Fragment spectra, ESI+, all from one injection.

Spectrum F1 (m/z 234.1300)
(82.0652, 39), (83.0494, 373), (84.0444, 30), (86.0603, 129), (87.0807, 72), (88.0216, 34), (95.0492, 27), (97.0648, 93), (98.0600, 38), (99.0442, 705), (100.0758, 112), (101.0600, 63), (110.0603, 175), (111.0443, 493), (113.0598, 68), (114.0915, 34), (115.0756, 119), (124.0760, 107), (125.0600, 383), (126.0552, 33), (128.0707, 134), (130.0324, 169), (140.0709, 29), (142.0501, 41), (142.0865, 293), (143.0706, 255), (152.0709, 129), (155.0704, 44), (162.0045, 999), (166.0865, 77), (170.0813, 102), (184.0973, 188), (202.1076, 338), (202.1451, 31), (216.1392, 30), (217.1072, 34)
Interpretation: No confident match or formula. Eluted at 1.4 min.

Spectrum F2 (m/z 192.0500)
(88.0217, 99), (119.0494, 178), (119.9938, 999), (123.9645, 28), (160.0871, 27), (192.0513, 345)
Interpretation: Ion C7H14NOS2+, likely [M+H]+ of C7H13NOS2; structure open. Eluted at 1.5 min.
Fragment ions: 88.0217 C3H6NS+ (loss of C4H8OS) | 119.9938 C3H6NS2+ (loss of C4H8O) | 192.0513 C7H14NOS2+ (precursor)

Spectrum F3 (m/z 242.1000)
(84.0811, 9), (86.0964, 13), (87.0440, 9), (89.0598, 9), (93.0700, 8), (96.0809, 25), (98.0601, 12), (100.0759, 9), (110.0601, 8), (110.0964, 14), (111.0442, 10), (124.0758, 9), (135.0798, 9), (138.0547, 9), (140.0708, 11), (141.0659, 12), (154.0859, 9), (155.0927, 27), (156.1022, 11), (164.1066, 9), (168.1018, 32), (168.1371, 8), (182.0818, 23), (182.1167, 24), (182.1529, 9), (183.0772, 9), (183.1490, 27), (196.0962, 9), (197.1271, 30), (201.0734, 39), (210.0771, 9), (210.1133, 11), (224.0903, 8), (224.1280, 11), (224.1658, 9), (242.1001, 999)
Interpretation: Best ion formula, uncertain: C9H17NNaO5+. This scan alone may not settle the call. Eluted at 1.5 min.
Fragment ions: 84.0811 C5H10N+ (loss of C4H7NaO5) | 86.0964 C5H12N+ (loss of C4H5NaO5) | 87.0440 C4H7O2+ (loss of C5H10NNaO3) | 89.0598 C4H9O2+ (loss of C5H8NNaO3) | 93.0700 C7H9+ (loss of C2H8NNaO5) | 96.0809 C6H10N+ (loss of C3H7NaO5) | 98.0601 C5H8NO+ (loss of C4H9NaO4) | 100.0759 C5H10NO+ (loss of C4H7NaO4) | 110.0601 C6H8NO+ (loss of C3H9NaO4) | 110.0964 C7H12N+ (loss of C2H5NaO5) | 111.0442 C6H7O2+ (loss of C3H10NNaO3) | 124.0758 C7H10NO+ (loss of C2H7NaO4) | 138.0547 C7H8NO2+ (loss of C2H9NaO3) | 140.0708 C7H10NO2+ (loss of C2H7NaO3) | 154.0859 C8H12NO2+ (loss of CH5NaO3) | 156.1022 C8H14NO2+ (loss of CH3NaO3) | 168.1018 C9H14NO2+ (loss of H3NaO3) | 182.0818 C9H12NO3+ (loss of H5NaO2) | 201.0734 C7H14NaO5+ (loss of C2H3N) | 224.0903 C9H15NNaO4+ (loss of H2O) | 242.1001 C9H17NNaO5+ (precursor)

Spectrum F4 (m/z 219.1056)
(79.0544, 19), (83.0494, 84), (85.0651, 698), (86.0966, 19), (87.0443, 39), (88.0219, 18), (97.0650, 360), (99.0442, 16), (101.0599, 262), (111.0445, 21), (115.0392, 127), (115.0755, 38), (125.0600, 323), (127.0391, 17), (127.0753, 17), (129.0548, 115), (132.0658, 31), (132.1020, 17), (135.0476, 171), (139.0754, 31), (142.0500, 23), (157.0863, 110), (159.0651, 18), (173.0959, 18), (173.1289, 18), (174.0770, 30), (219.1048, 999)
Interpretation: Best ion formula, uncertain: C10H19O3S+. This scan alone may not settle the call. Eluted at 1.5 min.
Fragment ions: 83.0494 C5H7O+ (loss of C5H12O2S) | 85.0651 C5H9O+ (loss of C5H10O2S) | 87.0443 C4H7O2+ (loss of C6H12OS) | 97.0650 C6H9O+ (loss of C4H10O2S) | 101.0599 C5H9O2+ (loss of C5H10OS) | 115.0392 C5H7O3+ (loss of C5H12S) | 115.0755 C6H11O2+ (loss of C4H8OS) | 125.0600 C7H9O2+ (loss of C3H10OS) | 129.0548 C6H9O3+ (loss of C4H10S) | 135.0476 C5H11O2S+ (loss of C5H8O) | 139.0754 C8H11O2+ (loss of C2H8OS) | 157.0863 C8H13O3+ (loss of C2H6S) | 219.1048 C10H19O3S+ (precursor)

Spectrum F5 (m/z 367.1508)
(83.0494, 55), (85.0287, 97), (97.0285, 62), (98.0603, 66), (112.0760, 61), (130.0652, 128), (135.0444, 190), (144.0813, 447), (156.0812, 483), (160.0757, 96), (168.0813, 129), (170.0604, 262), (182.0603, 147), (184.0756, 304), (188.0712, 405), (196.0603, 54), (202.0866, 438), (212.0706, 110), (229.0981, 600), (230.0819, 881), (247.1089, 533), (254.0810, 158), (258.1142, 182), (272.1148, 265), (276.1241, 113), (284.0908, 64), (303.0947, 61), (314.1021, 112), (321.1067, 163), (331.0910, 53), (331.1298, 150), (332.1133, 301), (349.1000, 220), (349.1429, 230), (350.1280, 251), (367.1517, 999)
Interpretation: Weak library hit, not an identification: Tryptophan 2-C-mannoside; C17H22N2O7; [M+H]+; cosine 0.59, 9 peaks. Candidate ion formulas, none certain: C17H23N2O7+, score 0.93. If right, neutral C17H22N2O7, [M+H]+. Under C17H23N2O7+: fragment formulas: 332.1133 C17H18NO6+, 331.1298 C17H19N2O5+, 314.1021 C17H16NO5+, 276.1241 C15H18NO4+, 254.0810 C15H12NO3+, 247.1089 C13H15N2O3+, 230.0819 C13H12NO3+, 229.0981 C13H13N2O2+, 202.0866 C12H12NO2+, 196.0603 C9H10NO4+, 188.0712 C11H10NO2+, 184.0756 C12H10NO+, 182.0603 C12H8NO+, 170.0604 C11H8NO+, 168.0813 C12H10N+, 160.0757 C10H10NO+, 156.0812 C11H10N+, 144.0813 C10H10N+, 135.0444 C8H7O2+, 130.0652 C9H8N+, 112.0760 C6H10NO+, 98.0603 C5H8NO+, 97.0285 C5H5O2+, 85.0287 C4H5O2+, 83.0494 C5H7O+. Neutral losses: H2O + NH3 to 332.1133, 2 H2O to 331.1298. Eluted at 1.5 min.

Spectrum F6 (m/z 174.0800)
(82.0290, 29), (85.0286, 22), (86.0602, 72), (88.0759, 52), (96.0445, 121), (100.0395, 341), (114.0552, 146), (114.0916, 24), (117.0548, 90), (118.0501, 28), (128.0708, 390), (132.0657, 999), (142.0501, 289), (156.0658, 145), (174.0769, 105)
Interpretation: No annotation. Eluted at 1.6 min.

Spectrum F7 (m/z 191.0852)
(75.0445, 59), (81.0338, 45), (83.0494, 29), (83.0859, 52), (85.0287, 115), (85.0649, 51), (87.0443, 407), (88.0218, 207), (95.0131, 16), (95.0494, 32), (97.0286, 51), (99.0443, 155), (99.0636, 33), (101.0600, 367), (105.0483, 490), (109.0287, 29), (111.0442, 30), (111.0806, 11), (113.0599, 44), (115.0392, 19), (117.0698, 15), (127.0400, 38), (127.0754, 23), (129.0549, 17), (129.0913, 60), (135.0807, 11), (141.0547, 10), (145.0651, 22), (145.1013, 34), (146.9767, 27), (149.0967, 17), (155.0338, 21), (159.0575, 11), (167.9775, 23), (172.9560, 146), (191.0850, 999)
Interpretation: Ion C7H15N2O2S+, likely [M+H]+ of C7H14N2O2S; structure open. Eluted at 1.6 min.
Fragment ions: 75.0445 C3H7O2+ (loss of C4H8N2S) | 81.0338 C5H5O+ (loss of C2H10N2OS) | 83.0494 C5H7O+ (loss of C2H8N2OS) | 83.0859 C6H11+ (loss of CH4N2O2S) | 85.0287 C4H5O2+ (loss of C3H10N2S) | 85.0649 C5H9O+ (loss of C2H6N2OS) | 87.0443 C4H7O2+ (loss of C3H8N2S) | 88.0218 C3H6NS+ (loss of C4H9NO2) | 95.0494 C6H7O+ (loss of CH8N2OS) | 97.0286 C5H5O2+ (loss of C2H10N2S) | 99.0443 C5H7O2+ (loss of C2H8N2S) | 101.0600 C5H9O2+ (loss of C2H6N2S) | 105.0483 C3H9N2S+ (loss of C4H6O2) | 111.0442 C6H7O2+ (loss of CH8N2S) | 113.0599 C6H9O2+ (loss of CH6N2S) | 127.0754 C7H11O2+ (loss of H4N2S) | 129.0913 C7H13O2+ (loss of H2N2S) | 191.0850 C7H15N2O2S+ (precursor)

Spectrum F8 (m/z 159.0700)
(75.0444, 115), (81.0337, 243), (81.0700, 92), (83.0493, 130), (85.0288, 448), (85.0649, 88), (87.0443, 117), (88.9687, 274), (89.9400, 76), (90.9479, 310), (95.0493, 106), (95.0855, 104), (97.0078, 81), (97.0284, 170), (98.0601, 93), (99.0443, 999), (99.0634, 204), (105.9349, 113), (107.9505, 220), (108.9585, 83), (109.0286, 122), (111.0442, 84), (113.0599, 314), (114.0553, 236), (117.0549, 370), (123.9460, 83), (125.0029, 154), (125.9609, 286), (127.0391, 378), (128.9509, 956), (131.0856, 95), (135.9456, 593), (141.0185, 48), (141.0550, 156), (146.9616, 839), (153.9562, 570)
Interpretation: Likely inorganic or metal-containing ion. This scan alone may not settle the call. Eluted at 1.6 min.

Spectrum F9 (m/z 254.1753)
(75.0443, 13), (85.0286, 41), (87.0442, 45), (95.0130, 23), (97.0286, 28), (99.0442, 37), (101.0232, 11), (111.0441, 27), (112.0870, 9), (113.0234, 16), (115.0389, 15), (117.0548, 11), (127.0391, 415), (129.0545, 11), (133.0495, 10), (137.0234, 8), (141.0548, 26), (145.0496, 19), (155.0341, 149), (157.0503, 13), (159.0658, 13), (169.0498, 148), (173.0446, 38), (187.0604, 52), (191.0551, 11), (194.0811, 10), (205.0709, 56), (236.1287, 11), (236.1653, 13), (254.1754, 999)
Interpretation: Best ion formula, uncertain: C14H24NO3+. Eluted at 1.6 min.
Fragment ions: 85.0286 C4H5O2+ (loss of C10H19NO) | 87.0442 C4H7O2+ (loss of C10H17NO) | 95.0130 C5H3O2+ (loss of C9H21NO) | 97.0286 C5H5O2+ (loss of C9H19NO) | 99.0442 C5H7O2+ (loss of C9H17NO) | 111.0441 C6H7O2+ (loss of C8H17NO) | 127.0391 C6H7O3+ (loss of C8H17N) | 141.0548 C7H9O3+ (loss of C7H15N) | 254.1754 C14H24NO3+ (precursor)

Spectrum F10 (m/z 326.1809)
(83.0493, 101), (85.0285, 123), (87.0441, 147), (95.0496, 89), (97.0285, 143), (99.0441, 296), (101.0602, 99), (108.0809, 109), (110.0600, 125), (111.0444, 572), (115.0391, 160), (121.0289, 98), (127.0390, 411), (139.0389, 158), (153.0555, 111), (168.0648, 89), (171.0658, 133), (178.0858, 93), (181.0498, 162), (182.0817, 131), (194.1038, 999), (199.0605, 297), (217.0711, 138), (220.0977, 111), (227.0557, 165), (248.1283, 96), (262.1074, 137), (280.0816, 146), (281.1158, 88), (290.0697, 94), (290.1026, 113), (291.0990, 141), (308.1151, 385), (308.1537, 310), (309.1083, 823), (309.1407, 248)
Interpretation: Best ion formula, uncertain: C13H28NO8+. The call may need more than this one scan. Eluted at 1.6 min.

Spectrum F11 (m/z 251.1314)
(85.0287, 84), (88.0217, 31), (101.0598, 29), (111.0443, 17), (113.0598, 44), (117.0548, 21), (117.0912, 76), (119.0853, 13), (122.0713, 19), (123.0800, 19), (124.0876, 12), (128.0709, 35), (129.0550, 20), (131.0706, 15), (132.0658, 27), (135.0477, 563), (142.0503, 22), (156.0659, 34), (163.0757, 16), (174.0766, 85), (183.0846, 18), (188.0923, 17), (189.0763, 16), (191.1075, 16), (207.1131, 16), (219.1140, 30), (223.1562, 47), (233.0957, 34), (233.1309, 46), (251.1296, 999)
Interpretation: Candidate ion formulas, none certain: C11H23O4S+, score 0.30. Fragments with one fitting formula: 117.0912 C6H13O2+, 101.0598 C5H9O2+. Eluted at 1.6 min.

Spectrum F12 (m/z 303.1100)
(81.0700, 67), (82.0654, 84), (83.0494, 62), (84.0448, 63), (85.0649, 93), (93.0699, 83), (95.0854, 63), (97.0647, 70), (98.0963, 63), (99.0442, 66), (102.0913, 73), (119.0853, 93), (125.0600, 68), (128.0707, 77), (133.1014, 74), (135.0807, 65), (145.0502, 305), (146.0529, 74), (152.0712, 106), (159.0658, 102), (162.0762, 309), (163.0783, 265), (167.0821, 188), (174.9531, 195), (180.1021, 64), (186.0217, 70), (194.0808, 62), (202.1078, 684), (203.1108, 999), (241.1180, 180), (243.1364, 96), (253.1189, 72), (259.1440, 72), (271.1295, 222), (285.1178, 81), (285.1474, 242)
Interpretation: Fragments with one fitting formula: 167.0821 C8H11N2O2+, 162.0762 C6H12NO4+, 159.0658 C7H11O4+, 152.0712 C8H10NO2+, 135.0807 C9H11O+, 133.1014 C10H13+, 128.0707 C6H10NO2+, 125.0600 C7H9O2+, 119.0853 C9H11+, 102.0913 C5H12NO+, 99.0442 C5H7O2+, 98.0963 C6H12N+, 97.0647 C6H9O+, 95.0854 C7H11+, 93.0699 C7H9+, 85.0649 C5H9O+, 84.0448 C4H6NO+, 83.0494 C5H7O+, 82.0654 C5H8N+, 81.0700 C6H9+. Eluted at 1.7 min.

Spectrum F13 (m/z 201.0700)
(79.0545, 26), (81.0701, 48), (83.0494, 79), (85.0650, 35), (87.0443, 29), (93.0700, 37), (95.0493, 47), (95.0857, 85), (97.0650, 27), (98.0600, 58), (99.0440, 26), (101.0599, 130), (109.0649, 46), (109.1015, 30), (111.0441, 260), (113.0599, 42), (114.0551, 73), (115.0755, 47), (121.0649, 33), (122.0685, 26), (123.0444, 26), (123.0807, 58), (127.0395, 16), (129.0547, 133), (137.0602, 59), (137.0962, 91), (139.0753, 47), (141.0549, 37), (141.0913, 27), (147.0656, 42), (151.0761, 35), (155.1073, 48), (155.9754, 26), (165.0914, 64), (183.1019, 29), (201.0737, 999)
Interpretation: Fragments with one fitting formula: 165.0914 C10H13O2+, 151.0761 C9H11O2+, 141.0913 C8H13O2+, 137.0602 C8H9O2+, 123.0807 C8H11O+, 123.0444 C7H7O2+, 121.0649 C8H9O+, 115.0755 C6H11O2+, 114.0551 C5H8NO2+, 113.0599 C6H9O2+, 111.0441 C6H7O2+, 109.1015 C8H13+, 109.0649 C7H9O+, 101.0599 C5H9O2+, 99.0440 C5H7O2+, 98.0600 C5H8NO+, 97.0650 C6H9O+, 95.0857 C7H11+, 95.0493 C6H7O+, 93.0700 C7H9+, 87.0443 C4H7O2+, 85.0650 C5H9O+, 83.0494 C5H7O+, 81.0701 C6H9+, 79.0545 C6H7+. Eluted at 1.7 min.

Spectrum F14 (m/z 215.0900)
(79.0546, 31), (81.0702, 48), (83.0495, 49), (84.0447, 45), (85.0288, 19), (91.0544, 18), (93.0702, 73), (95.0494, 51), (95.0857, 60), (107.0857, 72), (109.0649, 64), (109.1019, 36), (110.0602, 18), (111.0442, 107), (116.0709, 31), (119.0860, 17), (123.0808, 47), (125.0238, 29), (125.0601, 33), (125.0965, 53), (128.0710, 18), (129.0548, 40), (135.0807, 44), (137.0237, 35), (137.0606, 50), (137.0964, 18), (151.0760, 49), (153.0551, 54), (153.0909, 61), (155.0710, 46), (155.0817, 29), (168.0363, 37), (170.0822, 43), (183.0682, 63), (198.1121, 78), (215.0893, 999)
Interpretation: Ion C8H16NaO5+, likely [M+Na]+ of C8H16O5; structure open. This scan alone may not settle the call. Eluted at 1.8 min.
Fragment ions: 79.0546 C6H7+ (loss of C2H9NaO5) | 81.0702 C6H9+ (loss of C2H7NaO5) | 83.0495 C5H7O+ (loss of C3H9NaO4) | 85.0288 C4H5O2+ (loss of C4H11NaO3) | 91.0544 C7H7+ (loss of CH9NaO5) | 93.0702 C7H9+ (loss of CH7NaO5) | 95.0494 C6H7O+ (loss of C2H9NaO4) | 95.0857 C7H11+ (loss of CH5NaO5) | 107.0857 C8H11+ (loss of H5NaO5) | 109.0649 C7H9O+ (loss of CH7NaO4) | 111.0442 C6H7O2+ (loss of C2H9NaO3) | 123.0808 C8H11O+ (loss of H5NaO4) | 125.0601 C7H9O2+ (loss of CH7NaO3) | 129.0548 C6H9O3+ (loss of C2H7NaO2) | 137.0606 C8H9O2+ (loss of H7NaO3) | 155.0710 C8H11O3+ (loss of H5NaO2) | 215.0893 C8H16NaO5+ (precursor)

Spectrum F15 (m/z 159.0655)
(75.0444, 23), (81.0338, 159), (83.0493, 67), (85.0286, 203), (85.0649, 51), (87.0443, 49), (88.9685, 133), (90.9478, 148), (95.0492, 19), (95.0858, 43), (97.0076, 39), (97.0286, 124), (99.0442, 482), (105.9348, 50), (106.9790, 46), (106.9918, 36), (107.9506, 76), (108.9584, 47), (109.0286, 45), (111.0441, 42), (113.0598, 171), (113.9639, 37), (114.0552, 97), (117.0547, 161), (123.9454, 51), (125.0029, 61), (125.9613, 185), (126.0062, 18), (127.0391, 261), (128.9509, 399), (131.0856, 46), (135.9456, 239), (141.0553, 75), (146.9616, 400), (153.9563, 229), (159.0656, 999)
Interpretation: Ion C7H11O4+, likely [M+H]+ of C7H10O4; structure open. Eluted at 1.8 min.

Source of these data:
Source given for the study: environmental samples
MS platform: Q Exactive
Material: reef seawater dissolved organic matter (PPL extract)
Extract: solid-phase extraction (PPL)
Setting: coral reef, Moorea
Project: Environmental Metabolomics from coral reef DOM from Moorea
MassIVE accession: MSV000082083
